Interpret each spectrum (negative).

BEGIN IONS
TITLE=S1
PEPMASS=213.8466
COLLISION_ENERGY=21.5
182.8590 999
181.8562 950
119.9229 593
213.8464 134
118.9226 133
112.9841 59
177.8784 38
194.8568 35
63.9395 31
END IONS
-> Reads as inorganic or metal-containing ion. Estimated probability 0.80. The spectrum may be mixed. Elutes at 29.9 min.

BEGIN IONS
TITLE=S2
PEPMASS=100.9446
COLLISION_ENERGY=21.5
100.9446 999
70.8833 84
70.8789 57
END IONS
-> Reads as inorganic or metal-containing ion. Estimated probability 0.80. The spectrum may be mixed. Elutes at 29.9 min.

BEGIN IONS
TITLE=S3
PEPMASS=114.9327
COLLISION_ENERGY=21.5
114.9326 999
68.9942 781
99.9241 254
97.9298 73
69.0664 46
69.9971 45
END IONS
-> Reads as inorganic or metal-containing ion. This scan alone may not settle the call. Estimated probability 0.78. The spectrum may be mixed. Elutes at 29.9 min.

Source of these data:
Species: Solanum lycopersicum
Acquired on: Thermo Q Exactive Plus Orbitrap
Sample: material: roots; treatment: control (no waterlogging); method: C30 reversed phase, negative mode; extract: isopropanol/chloroform/methanol lipid extraction; strain: Moneymaker; chromatography: Reversed phase; Thermo Accucore C30 (150 x 2.1mm,2.6um)
Dataset: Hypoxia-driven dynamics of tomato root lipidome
